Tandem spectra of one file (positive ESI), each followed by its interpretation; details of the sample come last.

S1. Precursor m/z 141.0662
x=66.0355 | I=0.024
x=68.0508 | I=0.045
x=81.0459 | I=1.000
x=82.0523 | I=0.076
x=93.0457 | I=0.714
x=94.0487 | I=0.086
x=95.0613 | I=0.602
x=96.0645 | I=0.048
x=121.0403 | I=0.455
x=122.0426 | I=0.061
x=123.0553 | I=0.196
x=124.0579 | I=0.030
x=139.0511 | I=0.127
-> Fragments: 123.0553 C6H7N2O+, 95.0613 C5H7N2+, 93.0457 C5H5N2+, 81.0459 C4H5N2+. Tentatively imidazole propionate, O=C(O)CCc1c[nH]cn1 (C6H8N2O2, [M+H]+). Likely class: Azoles. Elutes at 0.3 min.
Possible structures for C6H8N2O2 [M+H]+ (probability): imidazole propionate, O=C(O)CCc1c[nH]cn1 67%; none of these 33%

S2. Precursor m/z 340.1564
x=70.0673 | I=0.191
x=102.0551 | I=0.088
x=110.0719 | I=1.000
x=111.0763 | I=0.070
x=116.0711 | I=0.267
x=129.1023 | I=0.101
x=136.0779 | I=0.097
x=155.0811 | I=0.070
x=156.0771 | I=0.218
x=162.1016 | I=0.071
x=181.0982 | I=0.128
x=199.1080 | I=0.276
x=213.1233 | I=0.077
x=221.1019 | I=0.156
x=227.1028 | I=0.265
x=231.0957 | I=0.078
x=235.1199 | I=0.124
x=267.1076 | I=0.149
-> Fragments with one fitting formula: 116.0711 C5H10NO2+, 110.0719 C5H8N3+, 102.0551 C4H8NO2+. Possible markers: 110.0719 (histidine immonium). Elutes at 0.4 min.

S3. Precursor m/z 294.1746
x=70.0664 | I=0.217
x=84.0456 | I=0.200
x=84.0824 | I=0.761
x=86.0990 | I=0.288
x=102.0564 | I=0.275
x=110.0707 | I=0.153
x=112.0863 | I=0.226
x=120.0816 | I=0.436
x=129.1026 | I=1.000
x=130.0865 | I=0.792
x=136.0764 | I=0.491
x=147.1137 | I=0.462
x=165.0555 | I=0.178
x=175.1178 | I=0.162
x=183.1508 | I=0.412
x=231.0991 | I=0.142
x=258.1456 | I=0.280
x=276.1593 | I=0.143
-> Fragments with one fitting formula: 120.0816 C8H10N+. Possible markers: 120.0816 (phenylalanine immonium). Elutes at 0.5 min.

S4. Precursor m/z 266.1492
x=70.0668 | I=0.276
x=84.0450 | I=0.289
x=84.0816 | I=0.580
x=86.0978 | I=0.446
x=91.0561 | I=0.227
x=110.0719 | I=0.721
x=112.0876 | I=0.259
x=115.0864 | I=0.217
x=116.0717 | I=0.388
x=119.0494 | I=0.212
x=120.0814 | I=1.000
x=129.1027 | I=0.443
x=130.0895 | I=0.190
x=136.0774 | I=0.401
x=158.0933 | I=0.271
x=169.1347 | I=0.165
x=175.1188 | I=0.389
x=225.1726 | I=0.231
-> Fragments with one fitting formula: 120.0814 C8H10N+, 116.0717 C5H10NO2+, 110.0719 C5H8N3+, 84.0816 C5H10N+, 84.0450 C4H6NO+. Possible markers: 120.0814 (phenylalanine immonium), 110.0719 (histidine immonium), 84.0816 (lysine or pipecolate immonium). Elutes at 0.5 min.

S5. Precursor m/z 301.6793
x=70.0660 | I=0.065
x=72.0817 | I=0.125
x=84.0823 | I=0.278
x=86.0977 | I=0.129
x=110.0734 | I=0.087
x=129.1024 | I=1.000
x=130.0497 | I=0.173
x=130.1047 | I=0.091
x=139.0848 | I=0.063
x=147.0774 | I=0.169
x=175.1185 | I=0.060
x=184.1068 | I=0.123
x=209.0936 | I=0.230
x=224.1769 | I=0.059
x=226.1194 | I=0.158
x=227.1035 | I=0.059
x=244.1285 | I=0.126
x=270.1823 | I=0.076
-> Fragments with one fitting formula: 72.0817 C4H10N+, 70.0660 C4H8N+. Elutes at 0.5 min.

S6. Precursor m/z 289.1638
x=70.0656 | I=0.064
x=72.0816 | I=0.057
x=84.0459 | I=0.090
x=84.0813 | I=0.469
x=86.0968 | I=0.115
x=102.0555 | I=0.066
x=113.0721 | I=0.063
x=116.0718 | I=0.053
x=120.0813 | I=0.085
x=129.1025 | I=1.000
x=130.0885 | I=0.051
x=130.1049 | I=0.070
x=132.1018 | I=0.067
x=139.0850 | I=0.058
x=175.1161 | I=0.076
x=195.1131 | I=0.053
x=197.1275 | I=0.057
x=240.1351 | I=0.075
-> Fragments with one fitting formula: 120.0813 C8H10N+, 102.0555 C4H8NO2+, 86.0968 C5H12N+, 84.0813 C5H10N+, 70.0656 C4H8N+. Possible markers: 84.0813 (lysine or pipecolate immonium). Elutes at 0.5 min.

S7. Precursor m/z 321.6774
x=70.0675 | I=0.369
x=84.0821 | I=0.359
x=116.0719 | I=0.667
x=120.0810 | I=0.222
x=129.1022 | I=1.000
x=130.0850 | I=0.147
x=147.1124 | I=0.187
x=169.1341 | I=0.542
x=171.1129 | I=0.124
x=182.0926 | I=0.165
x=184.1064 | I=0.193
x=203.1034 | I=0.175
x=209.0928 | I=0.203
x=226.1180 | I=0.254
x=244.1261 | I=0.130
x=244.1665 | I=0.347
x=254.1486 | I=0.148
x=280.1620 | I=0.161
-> Fragments with one fitting formula: 120.0810 C8H10N+, 116.0719 C5H10NO2+. Possible markers: 120.0810 (phenylalanine immonium). Elutes at 0.6 min.

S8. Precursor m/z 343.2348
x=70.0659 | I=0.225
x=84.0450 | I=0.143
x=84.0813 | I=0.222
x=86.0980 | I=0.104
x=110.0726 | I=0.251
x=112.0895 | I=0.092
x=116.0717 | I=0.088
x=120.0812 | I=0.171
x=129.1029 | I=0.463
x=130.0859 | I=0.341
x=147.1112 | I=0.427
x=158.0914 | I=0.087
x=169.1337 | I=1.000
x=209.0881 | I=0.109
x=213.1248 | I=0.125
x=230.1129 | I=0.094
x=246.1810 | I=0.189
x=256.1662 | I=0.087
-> Assigned ions: 169.1337 C9H17N2O+, 110.0726 C5H8N3+, 70.0659 C4H8N+. Ion formula probably C16H31N4O4+. Elutes at 0.6 min.

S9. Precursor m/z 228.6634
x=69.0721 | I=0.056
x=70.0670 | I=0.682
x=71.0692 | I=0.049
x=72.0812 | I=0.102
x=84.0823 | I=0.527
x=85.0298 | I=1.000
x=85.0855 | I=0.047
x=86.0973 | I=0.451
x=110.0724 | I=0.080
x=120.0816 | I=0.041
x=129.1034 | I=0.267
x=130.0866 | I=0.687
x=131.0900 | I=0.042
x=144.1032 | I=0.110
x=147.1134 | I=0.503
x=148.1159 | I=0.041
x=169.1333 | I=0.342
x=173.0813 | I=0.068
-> No annotation. Elutes at 0.6 min.

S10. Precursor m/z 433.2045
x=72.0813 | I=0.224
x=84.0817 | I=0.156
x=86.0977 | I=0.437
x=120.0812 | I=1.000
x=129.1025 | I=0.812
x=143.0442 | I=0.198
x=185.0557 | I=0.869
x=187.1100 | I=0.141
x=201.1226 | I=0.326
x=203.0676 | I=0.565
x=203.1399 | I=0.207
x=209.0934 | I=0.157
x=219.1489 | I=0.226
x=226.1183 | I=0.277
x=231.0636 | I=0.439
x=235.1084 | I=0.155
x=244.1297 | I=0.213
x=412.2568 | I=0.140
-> Fragments with one fitting formula: 120.0812 C8H10N+, 84.0817 C5H10N+, 72.0813 C4H10N+. Possible markers: 120.0812 (phenylalanine immonium), 84.0817 (lysine or pipecolate immonium). Elutes at 0.7 min.

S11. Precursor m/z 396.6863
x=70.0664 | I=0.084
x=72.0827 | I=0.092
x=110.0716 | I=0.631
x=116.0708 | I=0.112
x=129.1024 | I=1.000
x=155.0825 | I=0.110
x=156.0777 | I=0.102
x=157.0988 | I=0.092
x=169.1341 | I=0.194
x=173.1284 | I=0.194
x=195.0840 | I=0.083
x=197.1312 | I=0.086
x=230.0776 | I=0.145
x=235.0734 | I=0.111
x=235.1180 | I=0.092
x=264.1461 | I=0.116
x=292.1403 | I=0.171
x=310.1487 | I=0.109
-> Fragments with one fitting formula: 156.0777 C6H10N3O2+, 155.0825 C7H11N2O2+, 116.0708 C5H10NO2+, 110.0716 C5H8N3+. Possible markers: 110.0716 (histidine immonium). Elutes at 0.7 min.

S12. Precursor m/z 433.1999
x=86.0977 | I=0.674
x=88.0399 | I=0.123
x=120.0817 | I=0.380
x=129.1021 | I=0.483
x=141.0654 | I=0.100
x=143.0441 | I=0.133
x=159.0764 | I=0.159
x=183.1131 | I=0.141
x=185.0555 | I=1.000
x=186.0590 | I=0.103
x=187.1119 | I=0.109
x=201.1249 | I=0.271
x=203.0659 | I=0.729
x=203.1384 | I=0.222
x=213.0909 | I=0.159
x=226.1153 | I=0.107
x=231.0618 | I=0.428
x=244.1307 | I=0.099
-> Fragments with one fitting formula: 120.0817 C8H10N+, 88.0399 C3H6NO2+. Possible markers: 120.0817 (phenylalanine immonium). Elutes at 0.8 min.

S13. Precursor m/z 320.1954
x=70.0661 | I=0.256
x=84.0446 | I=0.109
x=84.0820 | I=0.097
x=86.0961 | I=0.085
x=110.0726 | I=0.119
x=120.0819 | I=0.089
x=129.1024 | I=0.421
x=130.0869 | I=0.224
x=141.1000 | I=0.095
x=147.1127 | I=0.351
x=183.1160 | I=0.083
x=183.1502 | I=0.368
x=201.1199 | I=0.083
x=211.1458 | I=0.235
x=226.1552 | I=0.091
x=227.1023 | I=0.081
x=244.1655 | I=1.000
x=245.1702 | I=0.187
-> Fragments with one fitting formula: 130.0869 C6H12NO2+, 120.0819 C8H10N+, 84.0446 C4H6NO+, 70.0661 C4H8N+. Possible markers: 70.0661 (proline immonium). Elutes at 0.8 min.

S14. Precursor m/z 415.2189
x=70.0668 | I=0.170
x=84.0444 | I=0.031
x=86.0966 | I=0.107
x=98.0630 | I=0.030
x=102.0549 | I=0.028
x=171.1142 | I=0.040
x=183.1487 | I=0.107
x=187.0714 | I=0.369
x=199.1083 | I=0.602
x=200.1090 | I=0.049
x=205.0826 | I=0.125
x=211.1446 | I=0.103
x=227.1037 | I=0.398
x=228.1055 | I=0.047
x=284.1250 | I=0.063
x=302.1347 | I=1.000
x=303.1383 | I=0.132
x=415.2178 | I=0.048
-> Ion C18H31N4O7+, likely [M+H]+ of C18H30N4O7; structure open. Likely class: Polypeptides. Elutes at 0.8 min.
Possible structures for C18H30N4O7 [M+H]+ (probability): CCC(C)C(N)C(=O)N1CCCC1C(=O)NC(CCC(=O)O)C(=O)NCC(=O)O (in silico) 9%; CC(C)CC(N)C(=O)N1CCCC1C(=O)NC(CCC(=O)O)C(=O)NCC(=O)O (in silico) 7%; none of these 84%

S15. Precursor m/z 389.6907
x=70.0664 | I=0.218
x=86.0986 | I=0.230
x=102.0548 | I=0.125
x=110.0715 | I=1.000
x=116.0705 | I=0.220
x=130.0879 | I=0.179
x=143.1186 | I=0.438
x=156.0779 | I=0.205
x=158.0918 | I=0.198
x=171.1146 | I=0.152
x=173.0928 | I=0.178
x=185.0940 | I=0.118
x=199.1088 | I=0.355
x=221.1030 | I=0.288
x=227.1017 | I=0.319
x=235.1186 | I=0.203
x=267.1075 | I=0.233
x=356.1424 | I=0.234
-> Fragments with one fitting formula: 173.0928 C7H13N2O3+, 156.0779 C6H10N3O2+, 143.1186 C7H15N2O+, 110.0715 C5H8N3+. Possible markers: 110.0715 (histidine immonium). Elutes at 0.8 min.

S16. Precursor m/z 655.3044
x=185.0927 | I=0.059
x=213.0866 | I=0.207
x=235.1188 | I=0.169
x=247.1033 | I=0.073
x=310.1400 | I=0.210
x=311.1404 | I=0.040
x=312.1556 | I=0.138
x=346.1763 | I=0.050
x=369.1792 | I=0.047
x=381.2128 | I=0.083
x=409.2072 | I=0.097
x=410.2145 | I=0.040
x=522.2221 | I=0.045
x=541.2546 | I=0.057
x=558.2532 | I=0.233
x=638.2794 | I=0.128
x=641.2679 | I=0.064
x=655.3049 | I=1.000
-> Losses from the precursor: NH3 to 638.2794. Elutes at 0.8 min.

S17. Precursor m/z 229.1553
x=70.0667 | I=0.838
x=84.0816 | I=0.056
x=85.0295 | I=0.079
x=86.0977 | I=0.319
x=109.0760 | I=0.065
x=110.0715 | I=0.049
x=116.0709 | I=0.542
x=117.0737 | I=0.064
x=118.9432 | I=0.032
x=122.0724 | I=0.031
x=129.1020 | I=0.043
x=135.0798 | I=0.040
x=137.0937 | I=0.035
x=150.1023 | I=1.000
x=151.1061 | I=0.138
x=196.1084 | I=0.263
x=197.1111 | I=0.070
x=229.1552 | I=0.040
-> Main product ions: 116.0709 C5H10NO2+, 109.0760 C6H9N2+, 86.0977 C5H12N+, 85.0295 C4H5O2+, 84.0816 C5H10N+. Ion C11H21N2O3+, likely [M+H]+ of C11H20N2O3; structure open. Much of the strong signal is not assigned to this ion. Elutes at 0.8 min.

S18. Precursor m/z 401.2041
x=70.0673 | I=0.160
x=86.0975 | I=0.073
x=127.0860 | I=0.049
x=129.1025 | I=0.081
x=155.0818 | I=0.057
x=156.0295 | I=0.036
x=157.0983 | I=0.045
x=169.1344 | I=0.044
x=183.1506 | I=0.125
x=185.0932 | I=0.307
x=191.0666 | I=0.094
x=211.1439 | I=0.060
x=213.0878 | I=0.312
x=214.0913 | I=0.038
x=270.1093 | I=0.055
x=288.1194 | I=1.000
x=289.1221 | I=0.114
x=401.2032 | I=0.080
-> Ion C17H29N4O7+, likely [M+H]+ of C17H28N4O7; structure open. Elutes at 0.8 min.

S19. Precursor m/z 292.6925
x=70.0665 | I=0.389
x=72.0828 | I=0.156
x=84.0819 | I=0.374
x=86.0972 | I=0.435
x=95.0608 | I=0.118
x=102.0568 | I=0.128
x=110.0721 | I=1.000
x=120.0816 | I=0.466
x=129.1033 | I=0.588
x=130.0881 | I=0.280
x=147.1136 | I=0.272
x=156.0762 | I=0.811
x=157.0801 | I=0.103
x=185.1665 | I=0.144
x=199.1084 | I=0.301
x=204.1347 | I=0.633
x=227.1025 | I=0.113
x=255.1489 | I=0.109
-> Fragments with one fitting formula: 86.0972 C5H12N+, 84.0819 C5H10N+. Possible markers: 86.0972 (leucine or isoleucine immonium), 84.0819 (lysine or pipecolate immonium). Elutes at 0.8 min.

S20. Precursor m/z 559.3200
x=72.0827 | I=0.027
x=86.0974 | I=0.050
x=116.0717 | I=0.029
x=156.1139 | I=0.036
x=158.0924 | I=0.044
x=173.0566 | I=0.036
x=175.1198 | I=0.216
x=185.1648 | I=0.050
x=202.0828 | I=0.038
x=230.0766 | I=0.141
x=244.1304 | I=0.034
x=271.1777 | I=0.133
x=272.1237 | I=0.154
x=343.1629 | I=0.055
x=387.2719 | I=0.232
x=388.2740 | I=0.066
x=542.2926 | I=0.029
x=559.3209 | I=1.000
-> Fragments: 271.1777 C12H23N4O3+, 175.1198 C6H15N4O2+. Ion C23H43N8O8+, likely [M+H]+ of C23H42N8O8; structure open. Elutes at 0.9 min.
Possible structures for C23H42N8O8 [M+H]+ (probability): CC(C)CC(NC(=O)C(NC(=O)C(CC(=O)O)NC(=O)CN)C(C)C)C(=O)NC(CCCNC(=N)N)C(=O)O (in silico) 11%; none of these 89%

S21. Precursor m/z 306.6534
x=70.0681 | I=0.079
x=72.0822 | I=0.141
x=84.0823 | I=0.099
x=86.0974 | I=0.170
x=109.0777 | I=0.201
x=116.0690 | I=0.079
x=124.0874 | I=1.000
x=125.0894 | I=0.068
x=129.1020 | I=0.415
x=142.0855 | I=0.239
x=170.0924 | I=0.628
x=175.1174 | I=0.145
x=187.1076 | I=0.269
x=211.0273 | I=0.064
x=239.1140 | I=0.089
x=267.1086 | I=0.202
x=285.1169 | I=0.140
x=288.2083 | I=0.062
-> Fragments with one fitting formula: 86.0974 C5H12N+. Possible markers: 86.0974 (leucine or isoleucine immonium). Elutes at 1.0 min.

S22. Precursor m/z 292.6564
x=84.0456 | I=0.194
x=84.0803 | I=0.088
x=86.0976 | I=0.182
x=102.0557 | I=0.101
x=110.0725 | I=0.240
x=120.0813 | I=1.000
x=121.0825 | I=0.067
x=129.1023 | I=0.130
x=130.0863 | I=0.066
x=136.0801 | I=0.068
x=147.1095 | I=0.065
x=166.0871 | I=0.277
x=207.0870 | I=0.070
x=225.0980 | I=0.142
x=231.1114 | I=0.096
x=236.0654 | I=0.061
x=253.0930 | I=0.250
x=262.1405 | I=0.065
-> Unassigned. Elutes at 1.0 min.

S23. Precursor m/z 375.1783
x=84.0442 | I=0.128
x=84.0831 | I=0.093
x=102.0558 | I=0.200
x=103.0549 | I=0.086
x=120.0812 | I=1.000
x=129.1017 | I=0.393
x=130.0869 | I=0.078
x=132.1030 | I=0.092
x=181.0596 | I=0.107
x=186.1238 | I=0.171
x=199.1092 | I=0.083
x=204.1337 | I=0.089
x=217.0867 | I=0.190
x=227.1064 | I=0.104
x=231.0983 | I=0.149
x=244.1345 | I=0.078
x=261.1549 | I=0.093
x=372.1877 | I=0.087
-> Fragments with one fitting formula: 132.1030 C6H14NO2+, 130.0869 C6H12NO2+, 120.0812 C8H10N+, 103.0549 C8H7+, 102.0558 C4H8NO2+. Possible markers: 120.0812 (phenylalanine immonium). Elutes at 1.1 min.

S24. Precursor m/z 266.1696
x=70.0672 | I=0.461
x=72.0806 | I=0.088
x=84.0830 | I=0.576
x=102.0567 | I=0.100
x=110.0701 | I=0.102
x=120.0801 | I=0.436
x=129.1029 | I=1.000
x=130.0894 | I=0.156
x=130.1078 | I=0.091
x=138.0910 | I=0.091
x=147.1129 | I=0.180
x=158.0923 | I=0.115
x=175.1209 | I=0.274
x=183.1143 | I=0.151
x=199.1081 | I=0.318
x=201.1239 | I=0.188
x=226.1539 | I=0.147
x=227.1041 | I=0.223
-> Fragments with one fitting formula: 72.0806 C4H10N+. Elutes at 1.3 min.

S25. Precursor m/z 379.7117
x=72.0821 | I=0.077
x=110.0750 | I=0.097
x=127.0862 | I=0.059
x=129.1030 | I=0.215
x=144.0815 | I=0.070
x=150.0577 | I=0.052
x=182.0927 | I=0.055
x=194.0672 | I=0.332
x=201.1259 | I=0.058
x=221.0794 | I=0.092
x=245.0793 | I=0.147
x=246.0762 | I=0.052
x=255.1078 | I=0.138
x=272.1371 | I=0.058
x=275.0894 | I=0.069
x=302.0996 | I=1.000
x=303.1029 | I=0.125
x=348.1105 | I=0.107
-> Fragments with one fitting formula: 144.0815 C10H10N+. Elutes at 1.3 min.

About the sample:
Source given for the study: food metagenome
MS platform: maXis
This injection: method: C18 reversed-phase UHPLC, maXis Impact, positive mode; extract: ethanol; material: beef
Title: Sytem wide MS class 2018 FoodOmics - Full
